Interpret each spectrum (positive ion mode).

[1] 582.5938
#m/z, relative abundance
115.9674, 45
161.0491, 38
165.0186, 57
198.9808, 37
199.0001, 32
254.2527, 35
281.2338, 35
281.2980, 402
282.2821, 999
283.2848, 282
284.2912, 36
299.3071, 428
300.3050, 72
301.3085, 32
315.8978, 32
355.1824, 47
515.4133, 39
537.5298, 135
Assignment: Tentative composition C36H76N3O2+. A better scan would help confirm this. Some main peaks are unassigned, so the spectrum may be mixed. Retention 628 s.

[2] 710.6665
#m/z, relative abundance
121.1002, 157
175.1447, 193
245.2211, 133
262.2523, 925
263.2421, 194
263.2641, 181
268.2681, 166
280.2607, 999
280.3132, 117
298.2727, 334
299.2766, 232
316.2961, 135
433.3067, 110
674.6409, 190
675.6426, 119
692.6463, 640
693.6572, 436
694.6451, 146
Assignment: Tentative composition C44H88NO5+. Retention 611 s.

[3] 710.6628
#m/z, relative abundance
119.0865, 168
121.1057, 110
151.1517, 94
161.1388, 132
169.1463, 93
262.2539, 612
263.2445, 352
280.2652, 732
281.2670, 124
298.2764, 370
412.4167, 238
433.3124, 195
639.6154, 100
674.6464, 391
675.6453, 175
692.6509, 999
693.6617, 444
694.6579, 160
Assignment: Ion C44H88NO5+, likely [M+H]+ of C44H87NO5; structure open. Retention 612 s.
Assigned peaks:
692.6509 C44H86NO4+ (H2O lost)
674.6464 C44H84NO3+ (2 H2O lost)
412.4167 C26H54NO2+
298.2764 C18H36NO2+
280.2652 C18H34NO+
262.2539 C18H32N+
119.0865 C9H11+

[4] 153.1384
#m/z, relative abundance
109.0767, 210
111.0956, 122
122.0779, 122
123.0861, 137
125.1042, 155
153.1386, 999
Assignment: Ion formula C9H17N2+; adduct and structure open. Retention 732 s.

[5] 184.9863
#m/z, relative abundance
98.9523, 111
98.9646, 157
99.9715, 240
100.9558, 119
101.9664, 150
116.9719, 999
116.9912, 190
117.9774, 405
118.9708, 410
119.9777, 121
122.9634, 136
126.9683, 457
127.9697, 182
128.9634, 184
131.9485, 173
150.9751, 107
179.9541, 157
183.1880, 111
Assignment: Reads as inorganic or metal-containing ion. Retention 658 s.

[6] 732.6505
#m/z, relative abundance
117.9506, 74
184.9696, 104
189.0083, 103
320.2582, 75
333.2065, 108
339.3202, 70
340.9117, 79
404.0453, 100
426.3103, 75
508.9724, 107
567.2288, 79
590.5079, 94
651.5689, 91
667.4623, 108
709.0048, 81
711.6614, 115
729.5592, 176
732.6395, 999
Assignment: Ion formula C44H87NNaO5+; adduct and structure open. This ion alone may not settle the call. Retention 613 s.

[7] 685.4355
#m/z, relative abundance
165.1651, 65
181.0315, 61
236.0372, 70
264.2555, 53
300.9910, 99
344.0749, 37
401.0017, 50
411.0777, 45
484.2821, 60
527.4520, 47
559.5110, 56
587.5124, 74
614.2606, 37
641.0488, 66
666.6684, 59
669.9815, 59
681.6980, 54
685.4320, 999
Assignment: Ion formula C42H63NaO4P+; adduct and structure open. This ion alone may not settle the call. Retention 619 s.

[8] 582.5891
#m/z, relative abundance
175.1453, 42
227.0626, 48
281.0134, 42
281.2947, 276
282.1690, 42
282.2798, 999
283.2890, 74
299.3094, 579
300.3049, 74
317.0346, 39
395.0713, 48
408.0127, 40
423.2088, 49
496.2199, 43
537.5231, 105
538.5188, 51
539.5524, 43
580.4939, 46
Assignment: Tentative composition C36H76N3O2+. A better scan would help confirm this. Retention 627 s.
Possible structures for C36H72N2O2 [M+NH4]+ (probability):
N-[2-(hexadecanoylamino)ethyl]octadecanamide, CCCCCCCCCCCCCCCCCC(=O)NCCNC(=O)CCCCCCCCCCCCCCC (0.30)
something else (0.70)
Assigned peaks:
539.5524 C34H71N2O2+ (C2H5N lost)
282.2798 C18H36NO+
281.2947 C18H37N2+
175.1453 C8H19N2O2+

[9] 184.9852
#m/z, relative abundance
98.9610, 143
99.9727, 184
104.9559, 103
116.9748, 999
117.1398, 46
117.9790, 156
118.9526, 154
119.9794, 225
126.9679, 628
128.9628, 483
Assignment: Reads as inorganic or metal-containing ion. Retention 699 s.

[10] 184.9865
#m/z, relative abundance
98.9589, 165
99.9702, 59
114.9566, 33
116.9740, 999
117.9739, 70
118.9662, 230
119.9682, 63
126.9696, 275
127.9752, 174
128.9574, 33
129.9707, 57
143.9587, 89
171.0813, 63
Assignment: Reads as inorganic or metal-containing ion. Retention 606 s.

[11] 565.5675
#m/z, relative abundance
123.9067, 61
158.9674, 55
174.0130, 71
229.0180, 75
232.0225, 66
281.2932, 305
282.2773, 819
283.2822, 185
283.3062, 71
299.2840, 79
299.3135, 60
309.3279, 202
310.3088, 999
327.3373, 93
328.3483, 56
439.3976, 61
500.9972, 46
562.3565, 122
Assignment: Likely N-[2-(hexadecanoylamino)ethyl]octadecanamide, CCCCCCCCCCCCCCCCCC(=O)NCCNC(=O)CCCCCCCCCCCCCCC or a close isomer (C36H72N2O2, [M+H]+). A better scan would help confirm this. Retention 689 s.
Possible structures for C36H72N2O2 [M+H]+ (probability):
N-[2-(hexadecanoylamino)ethyl]octadecanamide, CCCCCCCCCCCCCCCCCC(=O)NCCNC(=O)CCCCCCCCCCCCCCC (0.74)
something else (0.26)
Assigned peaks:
327.3373 C20H43N2O+
310.3088 C20H40NO+
309.3279 C20H41N2+
282.2773 C18H36NO+
281.2932 C18H37N2+

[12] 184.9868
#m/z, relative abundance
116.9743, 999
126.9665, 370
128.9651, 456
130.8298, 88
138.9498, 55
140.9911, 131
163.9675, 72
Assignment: Reads as inorganic or metal-containing ion. Retention 681 s.

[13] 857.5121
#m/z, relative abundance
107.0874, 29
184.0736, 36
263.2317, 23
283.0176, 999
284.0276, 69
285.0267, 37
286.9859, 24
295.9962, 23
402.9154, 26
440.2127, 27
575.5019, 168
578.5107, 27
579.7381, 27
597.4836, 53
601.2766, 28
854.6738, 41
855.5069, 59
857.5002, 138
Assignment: Ion C43H79NaO13P+, likely [M+Na]+ of C43H79O13P; structure open. Retention 733 s.

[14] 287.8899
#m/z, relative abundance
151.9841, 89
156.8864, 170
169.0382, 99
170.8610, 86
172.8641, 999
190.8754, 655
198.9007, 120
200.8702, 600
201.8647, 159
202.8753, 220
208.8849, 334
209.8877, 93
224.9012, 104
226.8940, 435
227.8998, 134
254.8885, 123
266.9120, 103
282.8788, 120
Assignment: Tentative composition C4H5Cl2KNO5S+. A better scan would help confirm this. Retention 753 s.
Assigned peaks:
224.9012 C3H3ClKO5S+ (CH2ClN lost)
198.9007 C4HCl2O3S+ (H4KNO2 lost)
172.8641 Cl2KO2S+

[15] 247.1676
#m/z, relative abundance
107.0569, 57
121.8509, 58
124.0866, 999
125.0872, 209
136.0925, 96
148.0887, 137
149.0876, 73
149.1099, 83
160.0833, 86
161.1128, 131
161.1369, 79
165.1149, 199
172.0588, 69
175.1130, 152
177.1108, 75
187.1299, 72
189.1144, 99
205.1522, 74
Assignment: Ion formula C12H19N6+; adduct and structure open. A better scan would help confirm this. Retention 736 s.
Assigned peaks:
189.1144 C10H13N4+ (C2H6N2 lost)
124.0866 C6H10N3+

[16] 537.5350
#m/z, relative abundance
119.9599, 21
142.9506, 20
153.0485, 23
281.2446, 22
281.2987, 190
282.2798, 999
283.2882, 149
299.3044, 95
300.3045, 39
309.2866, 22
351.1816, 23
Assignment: Ion C34H69N2O2+, likely [M+H]+ of C34H68N2O2; structure open. A better scan would help confirm this. Retention 626 s.
Possible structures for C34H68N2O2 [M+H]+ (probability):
N-[2-(hexadecanoylamino)ethyl]hexadecanamide, CCCCCCCCCCCCCCCC(=O)NCCNC(=O)CCCCCCCCCCCCCCC (0.30)
2-hexyl-N-[2-(2-hexyldecanoylamino)ethyl]decanamide, CCCCCCCCC(CCCCCC)C(=O)NCCNC(=O)C(CCCCCC)CCCCCCCC (0.03)
something else (0.67)
Assigned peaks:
299.3044 C18H39N2O+
282.2798 C18H36NO+

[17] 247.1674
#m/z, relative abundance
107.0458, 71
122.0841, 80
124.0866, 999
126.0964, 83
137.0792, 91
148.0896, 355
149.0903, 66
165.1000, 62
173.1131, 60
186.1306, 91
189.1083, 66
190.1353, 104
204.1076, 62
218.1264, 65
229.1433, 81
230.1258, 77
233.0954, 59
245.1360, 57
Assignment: Ion formula C12H19N6+; adduct and structure open. A better scan would help confirm this. Retention 737 s.
Assigned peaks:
190.1353 C11H16N3+ (CH3N3 lost)
124.0866 C6H10N3+

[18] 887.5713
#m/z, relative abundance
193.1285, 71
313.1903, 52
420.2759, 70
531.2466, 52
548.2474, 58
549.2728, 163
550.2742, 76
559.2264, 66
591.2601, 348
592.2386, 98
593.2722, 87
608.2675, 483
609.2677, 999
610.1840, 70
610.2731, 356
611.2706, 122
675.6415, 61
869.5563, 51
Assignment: Tentative composition C55H75N4O6+. A better scan would help confirm this. Retention 588 s.
Possible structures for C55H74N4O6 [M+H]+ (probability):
Bacteriochlorophyll B, CC=C1c2cc3[nH]c4c(c3C)C(=O)C(C(=O)OC)c4c3nc(cc4[nH]c(cc(n2)C1C)c(C(C)=O)c4C)C(C)C3CCC(=O)OCC=C(C)CCCC(C)CCCC(C)CCCC(C)C (0.10)
C=Cc1c2[nH]c(c1C)C=C1NC(=C3c4[nH]c(c(C)c4C(=O)C3C(=O)OC)C=c3[nH]c(c(C=O)c3CC)=C2)C(CCC(=O)OCC=C(C)CCCC(C)CCCC(C)CCCC(C)C)C1C (0.03)
C=Cc1c(=CO)c2cc3nc(c4c5nc(cc6[nH]c(cc1[nH]2)c(C)c6CC)=C(C)C5=C(O)C4C(=O)OC)C(CCC(=O)OCC=C(C)CCCC(C)CCCC(C)CCCC(C)C)C3C (0.03)
something else (0.84)
Assigned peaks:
869.5563 C55H73N4O5+ (H2O lost)
609.2677 C35H37N4O6+
593.2722 C35H37N4O5+
592.2386 C35H34N3O6+
591.2601 C35H35N4O5+
559.2264 C35H31N2O5+
548.2474 C35H34NO5+
531.2466 C31H35N2O6+
420.2759 C24H38NO5+
313.1903 C19H25N2O2+
193.1285 C6H17N4O3+

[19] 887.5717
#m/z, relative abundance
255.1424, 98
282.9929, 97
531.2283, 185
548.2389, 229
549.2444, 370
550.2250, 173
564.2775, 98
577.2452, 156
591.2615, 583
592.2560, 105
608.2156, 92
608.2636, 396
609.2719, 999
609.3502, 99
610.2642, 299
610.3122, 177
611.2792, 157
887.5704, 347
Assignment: Tentative composition C55H75N4O6+. Retention 586 s.
Possible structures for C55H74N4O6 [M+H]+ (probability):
Bacteriochlorophyll B, CC=C1c2cc3[nH]c4c(c3C)C(=O)C(C(=O)OC)c4c3nc(cc4[nH]c(cc(n2)C1C)c(C(C)=O)c4C)C(C)C3CCC(=O)OCC=C(C)CCCC(C)CCCC(C)CCCC(C)C (0.35)
something else (0.65)
Assigned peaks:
887.5704 C55H75N4O6+ precursor
610.3122 C38H44NO6+
609.3502 C42H45N2O2+
609.2719 C35H37N4O6+
591.2615 C35H35N4O5+
577.2452 C34H33N4O5+
564.2775 C36H38NO5+
550.2250 C34H32NO6+
549.2444 C33H33N4O4+
548.2389 C35H34NO5+
531.2283 C34H31N2O4+

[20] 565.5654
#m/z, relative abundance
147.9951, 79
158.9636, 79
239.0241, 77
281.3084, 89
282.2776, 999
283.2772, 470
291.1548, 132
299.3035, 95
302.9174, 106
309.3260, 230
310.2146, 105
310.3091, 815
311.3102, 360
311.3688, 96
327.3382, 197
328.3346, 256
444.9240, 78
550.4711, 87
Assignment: [M+H]+ of C36H72N2O2; a weak lead is N-[2-(hexadecanoylamino)ethyl]octadecanamide, CCCCCCCCCCCCCCCCCC(=O)NCCNC(=O)CCCCCCCCCCCCCCC or something close to it. Retention 688 s.
Possible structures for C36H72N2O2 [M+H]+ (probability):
N-[2-(hexadecanoylamino)ethyl]octadecanamide, CCCCCCCCCCCCCCCCCC(=O)NCCNC(=O)CCCCCCCCCCCCCCC (0.67)
something else (0.33)
Assigned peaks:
327.3382 C20H43N2O+
311.3688 C22H47+
310.3091 C20H40NO+
309.3260 C20H41N2+
299.3035 C18H39N2O+
282.2776 C18H36NO+

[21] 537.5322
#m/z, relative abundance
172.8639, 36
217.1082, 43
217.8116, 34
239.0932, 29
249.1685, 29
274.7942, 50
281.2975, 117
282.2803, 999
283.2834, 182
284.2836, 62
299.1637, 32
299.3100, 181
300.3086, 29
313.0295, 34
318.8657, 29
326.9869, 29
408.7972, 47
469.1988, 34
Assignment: Ion C34H69N2O2+, likely [M+H]+ of C34H68N2O2; structure open. A better scan would help confirm this. Retention 626 s.
Possible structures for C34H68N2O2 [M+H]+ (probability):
N-[2-(hexadecanoylamino)ethyl]hexadecanamide, CCCCCCCCCCCCCCCC(=O)NCCNC(=O)CCCCCCCCCCCCCCC (0.30)
2-hexyl-N-[2-(2-hexyldecanoylamino)ethyl]decanamide, CCCCCCCCC(CCCCCC)C(=O)NCCNC(=O)C(CCCCCC)CCCCCCCC (0.03)
something else (0.67)
Assigned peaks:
282.2803 C18H36NO+

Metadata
Acquired on: maXis
Method: reverse phase C18, ESI positive, maXis Q-TOF
Run type: blank
Dataset: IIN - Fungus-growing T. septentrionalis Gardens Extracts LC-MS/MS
Keywords: Trachymyrmex septentrionalis, Fungus-growing ants
